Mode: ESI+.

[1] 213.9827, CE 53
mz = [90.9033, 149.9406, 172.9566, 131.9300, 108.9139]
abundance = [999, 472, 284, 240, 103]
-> Reads as inorganic or metal-containing ion. RT = 1860 s

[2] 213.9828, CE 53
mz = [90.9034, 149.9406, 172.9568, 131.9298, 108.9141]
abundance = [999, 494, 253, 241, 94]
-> Reads as inorganic or metal-containing ion. RT = 1906 s

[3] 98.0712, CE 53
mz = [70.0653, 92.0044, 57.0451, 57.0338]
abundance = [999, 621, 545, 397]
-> Composition C4H8N3+; not identified further. The spectrum may be mixed. RT = 1964 s

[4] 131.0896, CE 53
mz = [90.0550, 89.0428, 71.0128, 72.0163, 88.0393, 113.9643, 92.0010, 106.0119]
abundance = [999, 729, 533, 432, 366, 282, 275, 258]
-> Composition C6H12NO2+; not identified further. What was isolated is the M+1 isotope of that ion. The spectrum may be mixed. RT = 1890 s

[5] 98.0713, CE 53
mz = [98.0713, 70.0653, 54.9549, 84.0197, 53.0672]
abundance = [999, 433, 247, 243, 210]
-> C4H8N3+; most likely C4H7N3 as [M+H]+. No structure assigned. The spectrum may be mixed. RT = 1889 s

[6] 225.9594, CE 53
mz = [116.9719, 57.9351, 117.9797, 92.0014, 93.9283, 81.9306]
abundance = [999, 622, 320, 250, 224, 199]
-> Reads as inorganic or metal-containing ion. RT = 1951 s

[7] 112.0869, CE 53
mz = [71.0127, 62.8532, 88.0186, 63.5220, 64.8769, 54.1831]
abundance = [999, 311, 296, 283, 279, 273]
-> Composition C5H10N3+; not identified further. This ion alone may not settle the call. Some main peaks are unassigned, so the spectrum may be mixed. RT = 1932 s

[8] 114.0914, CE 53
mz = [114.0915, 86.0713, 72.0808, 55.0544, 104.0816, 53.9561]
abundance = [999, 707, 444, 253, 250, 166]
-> C6H12NO+; most likely C6H11NO as [M+H]+. No structure assigned. The spectrum may be mixed. RT = 1896 s

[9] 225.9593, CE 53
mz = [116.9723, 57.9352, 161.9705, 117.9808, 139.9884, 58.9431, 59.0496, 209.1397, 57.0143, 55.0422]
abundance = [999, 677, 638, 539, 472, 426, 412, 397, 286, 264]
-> Reads as inorganic or metal-containing ion. RT = 1899 s

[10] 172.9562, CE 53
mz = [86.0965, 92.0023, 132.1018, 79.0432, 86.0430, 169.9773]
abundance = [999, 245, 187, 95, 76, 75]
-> Unknown. RT = 1854 s

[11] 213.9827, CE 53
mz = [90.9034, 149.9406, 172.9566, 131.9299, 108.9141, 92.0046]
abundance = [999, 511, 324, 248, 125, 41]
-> Reads as inorganic or metal-containing ion. RT = 1958 s

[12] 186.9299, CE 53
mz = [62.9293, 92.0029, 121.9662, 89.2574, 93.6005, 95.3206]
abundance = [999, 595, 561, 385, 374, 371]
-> Reads as inorganic or metal-containing ion. RT = 1951 s

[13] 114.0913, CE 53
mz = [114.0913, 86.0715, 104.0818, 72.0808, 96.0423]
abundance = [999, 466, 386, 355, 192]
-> C6H12NO+; most likely C6H11NO as [M+H]+. No structure assigned. The spectrum may be mixed. RT = 1945 s

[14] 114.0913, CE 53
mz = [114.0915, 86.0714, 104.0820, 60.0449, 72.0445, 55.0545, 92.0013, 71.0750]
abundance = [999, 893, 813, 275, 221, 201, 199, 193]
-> C6H12NO+; most likely C6H11NO as [M+H]+. No structure assigned. The spectrum may be mixed. RT = 1870 s

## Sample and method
MS platform: Thermo Q Exactive Orbitrap
Preparation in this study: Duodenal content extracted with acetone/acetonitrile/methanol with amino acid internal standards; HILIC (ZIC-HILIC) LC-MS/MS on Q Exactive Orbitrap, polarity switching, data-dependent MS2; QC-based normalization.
Sample metadata: run type: pooled QC; material: Duodenum; chromatography: HILIC; Merck SeQuant ZIC-HILIC (150 x 2.1 mm, 5 µm)
Data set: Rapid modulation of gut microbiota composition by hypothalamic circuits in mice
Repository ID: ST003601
